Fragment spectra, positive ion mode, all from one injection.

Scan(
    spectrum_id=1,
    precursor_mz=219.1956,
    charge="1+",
    ions=[(89.060, 100.0), (57.070, 59.9, "C4H9+"), (55.055, 43.1, "C4H7+"), (90.977, 40.2), (82.945, 28.3), (101.096, 24.9, "C6H13O+"), (107.070, 16.5, "C4H11O3+"), (83.086, 13.5, "C6H11+"), (90.063, 5.1), (73.065, 4.8, "C4H9O+")]
)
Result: [M+H]+ of C12H26O3; best candidate, uncertain: 1-[2-(2-butoxyethoxy)ethoxy]butane, CCCCOCCOCCOCCCC. Likely class: Organooxygen compounds. Elutes at 297 s.
Possible structures for C12H26O3 [M+H]+ (probability): 1-[2-(2-butoxyethoxy)ethoxy]butane, CCCCOCCOCCOCCCC, p=69%; other, p=31%

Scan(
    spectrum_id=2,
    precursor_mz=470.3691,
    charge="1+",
    ions=[(89.060, 100.0, "C4H9O2+"), (133.086, 64.5, "C6H13O3+"), (327.202, 25.8, "C14H31O8+"), (239.149, 9.3, "C10H23O6+"), (177.112, 6.1, "C8H17O4+"), (134.090, 3.9), (106.936, 3.1), (117.943, 3.0), (90.977, 3.0), (62.927, 2.7)]
)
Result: [M+NH4]+ of C23H48O8; best candidate, uncertain: CCCCCCCCCOCCOCCOCCOCCOCCOCCOCCO. Likely class: Organooxygen compounds. Elutes at 297 s.
Possible structures for C23H48O8 [M+NH4]+ (probability): CCCCCCCCCOCCOCCOCCOCCOCCOCCOCCO, p=58%; other, p=42%

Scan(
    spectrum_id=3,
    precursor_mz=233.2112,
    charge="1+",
    ions=[(89.060, 100.0), (71.086, 87.6, "C5H11+"), (57.070, 56.8, "C4H9+"), (107.070, 55.7, "C4H11O3+"), (85.101, 39.7, "C6H13+"), (72.089, 4.9), (90.063, 4.8), (96.922, 4.0), (86.105, 3.7), (108.074, 2.6)]
)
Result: [M+H]+ of C13H28O3; best candidate, uncertain: 2-(2-nonoxyethoxy)ethanol, CCCCCCCCCOCCOCCO. Likely class: Organooxygen compounds. Elutes at 303 s.
Possible structures for C13H28O3 [M+H]+ (probability): 2-(2-nonoxyethoxy)ethanol, CCCCCCCCCOCCOCCO, p=58%; 2-[2-(7-methyloctoxy)ethoxy]ethanol, CC(C)CCCCCCOCCOCCO, p=4%; other, p=38%

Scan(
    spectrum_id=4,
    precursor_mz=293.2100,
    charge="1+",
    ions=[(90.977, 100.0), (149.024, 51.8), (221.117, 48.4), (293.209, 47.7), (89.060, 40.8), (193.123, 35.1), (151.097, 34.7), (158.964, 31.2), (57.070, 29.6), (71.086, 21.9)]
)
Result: Small ions: 89.060 C4H9O2+, 71.086 C5H11+, 57.070 C4H9+. Often a marker: 89.060 (polyethylene glycol unit); isomers are possible. No formula scored well. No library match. Elutes at 299 s.

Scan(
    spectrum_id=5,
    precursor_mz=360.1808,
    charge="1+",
    ions=[(95.086, 100.0, "C7H11+"), (149.060, 97.3, "C9H9O2+"), (81.070, 58.1, "C6H9+"), (123.117, 45.4, "C9H15+"), (83.086, 44.4, "C6H11+"), (107.085, 40.0, "C8H11+"), (133.102, 40.0, "C10H13+"), (69.070, 39.7, "C5H9+"), (271.226, 38.0), (67.055, 36.6, "C5H7+")]
)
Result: Ion formula probably C20H26NO5+. Elutes at 302 s.

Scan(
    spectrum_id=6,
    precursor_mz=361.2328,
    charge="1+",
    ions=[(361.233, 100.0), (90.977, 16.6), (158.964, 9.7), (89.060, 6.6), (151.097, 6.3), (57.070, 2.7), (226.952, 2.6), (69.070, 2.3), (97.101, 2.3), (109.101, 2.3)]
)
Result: Small ions: 151.097 C6H15O4+, 109.101 C8H13+, 97.101 C7H13+, 89.060 C4H9O2+, 69.070 C5H9+, 57.070 C4H9+. Often a marker: 89.060 (polyethylene glycol unit); isomers are possible. No formula scored well. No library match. Elutes at 306 s.

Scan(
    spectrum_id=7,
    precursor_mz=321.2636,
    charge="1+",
    ions=[(199.170, 100.0), (89.060, 86.2), (71.086, 29.4, "C5H11+"), (133.086, 26.1), (85.101, 19.0, "C6H13+"), (57.070, 15.9, "C4H9+"), (195.123, 11.2, "C8H19O5+"), (200.173, 8.0), (107.070, 5.5, "C4H11O3+"), (69.070, 5.5, "C5H9+")]
)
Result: Ion formula C17H37O5+; adduct and structure open. Likely class: Organooxygen compounds. Elutes at 304 s.

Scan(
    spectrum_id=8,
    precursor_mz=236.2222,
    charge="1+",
    ions=[(89.060, 100.0), (57.070, 37.7, "C4H9+ (*CCCC)"), (145.123, 27.2), (101.096, 25.3, "C6H13O+ (*CCOCCCC)"), (219.196, 24.5, "C12H27O3+"), (55.055, 24.4, "C4H7+"), (107.070, 20.3, "C4H11O3+"), (163.133, 17.8, "C8H19O3+ (*OCCOCCOCCCC)"), (137.097, 16.8), (83.086, 12.8, "C6H11+")]
)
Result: Likely 1-[2-(2-butoxyethoxy)ethoxy]butane, CCCCOCCOCCOCCCC (C12H26O3, [M+NH4]+). Likely class: Organooxygen compounds. Elutes at 299 s.
Possible structures for C12H26O3 [M+NH4]+ (probability): 1-[2-(2-butoxyethoxy)ethoxy]butane, CCCCOCCOCCOCCCC, p=73%; other, p=27%

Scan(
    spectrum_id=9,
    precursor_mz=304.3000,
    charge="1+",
    ions=[(304.300, 100.0, "precursor"), (91.054, 50.4, "C7H7+"), (199.170, 37.3), (212.238, 25.1, "C14H30N+"), (58.066, 21.9, "C3H8N+"), (90.977, 14.1), (81.070, 13.8, "C6H9+"), (177.164, 11.4, "C13H21+"), (95.086, 5.8, "C7H11+"), (163.148, 4.3, "C12H19+")]
)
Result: [M]+ of C21H38N; probably Benzododecinium, CCCCCCCCCCCC[N+](C)(C)Cc1ccccc1 or a near isomer. Likely class: Benzene and substituted derivatives. Elutes at 299 s.
Possible structures for C21H38N [M]+ (probability): Benzododecinium, CCCCCCCCCCCC[N+](C)(C)Cc1ccccc1, p=84%; other, p=16%

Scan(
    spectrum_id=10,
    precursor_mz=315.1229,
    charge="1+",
    ions=[(149.060, 100.0, "C9H9O2+ (*CCOC(=O)c1ccccc1)"), (105.034, 14.9, "C7H5O+ benzoyl"), (150.063, 10.2)]
)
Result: Likely Diethylene glycol dibenzoate, O=C(OCCOCCOC(=O)c1ccccc1)c1ccccc1 (C18H18O5, [M+H]+). Elutes at 302 s.
Possible structures for C18H18O5 [M+H]+ (probability): Diethylene glycol dibenzoate, O=C(OCCOCCOC(=O)c1ccccc1)c1ccccc1, p=84%; other, p=16%

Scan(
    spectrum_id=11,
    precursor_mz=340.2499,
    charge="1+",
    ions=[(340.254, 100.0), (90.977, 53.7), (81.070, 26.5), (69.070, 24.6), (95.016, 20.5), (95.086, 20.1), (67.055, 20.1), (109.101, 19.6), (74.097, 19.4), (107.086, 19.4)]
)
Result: Small ions: 109.101 C8H13+, 107.086 C8H11+, 95.086 C7H11+, 81.070 C6H9+, 74.097 C4H12N+, 69.070 C5H9+, 67.055 C5H7+. No formula scored well. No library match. Elutes at 300 s.

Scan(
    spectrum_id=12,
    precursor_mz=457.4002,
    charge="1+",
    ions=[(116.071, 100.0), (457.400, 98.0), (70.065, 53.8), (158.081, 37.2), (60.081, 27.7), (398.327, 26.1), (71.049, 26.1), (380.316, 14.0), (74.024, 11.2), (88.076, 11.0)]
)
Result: Neutral losses: C3H9N to 398.327. Ranked ion formulas (unconfirmed): C26H53N2O4+ 0.64. Top candidate: [M+H]+ of C26H52N2O4. If C26H53N2O4+: fragments: 398.327 C23H44NO4+, 380.316 C23H42NO3+, 158.081 C7H12NO3+, 116.071 C5H10NO2+, 88.076 C4H10NO+, 74.024 C2H4NO2+, 71.049 C4H7O+, 70.065 C4H8N+, 60.081 C3H10N+. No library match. Elutes at 301 s.

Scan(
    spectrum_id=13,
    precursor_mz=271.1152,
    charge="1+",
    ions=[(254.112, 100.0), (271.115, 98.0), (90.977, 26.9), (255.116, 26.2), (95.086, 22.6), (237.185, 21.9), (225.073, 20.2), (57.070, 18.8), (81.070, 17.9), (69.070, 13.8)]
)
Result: Neutral losses: C2H6O to 225.073. Small ions: 95.086 C7H11+, 81.070 C6H9+, 69.070 C5H9+, 57.070 C4H9+. Ranked ion formulas (unconfirmed): C17H19OS+ 0.38. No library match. Elutes at 305 s.

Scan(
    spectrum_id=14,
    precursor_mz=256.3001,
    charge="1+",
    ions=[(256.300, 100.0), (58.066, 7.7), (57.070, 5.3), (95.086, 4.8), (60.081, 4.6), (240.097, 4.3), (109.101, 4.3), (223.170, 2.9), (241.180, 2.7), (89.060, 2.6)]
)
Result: Ion formula C17H38N+; adduct and structure open. Elutes at 298 s.

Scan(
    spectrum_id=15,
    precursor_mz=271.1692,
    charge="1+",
    ions=[(271.169, 100.0, "precursor"), (254.112, 28.5), (90.977, 17.5), (237.185, 15.6), (109.101, 11.6, "C8H13+"), (69.070, 11.4, "C5H9+"), (95.086, 10.3, "C7H11+"), (83.086, 10.0, "C6H11+"), (81.070, 10.0, "C6H9+"), (97.101, 8.5, "C7H13+")]
)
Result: Ion formula probably C18H23O2+. Elutes at 301 s.

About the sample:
Mass spectrometer: Q Exactive
Study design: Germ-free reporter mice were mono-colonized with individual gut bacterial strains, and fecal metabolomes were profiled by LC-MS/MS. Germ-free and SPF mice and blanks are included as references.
This injection: run type: blank
Dataset: Mono-Colonized GF Reporter Mice
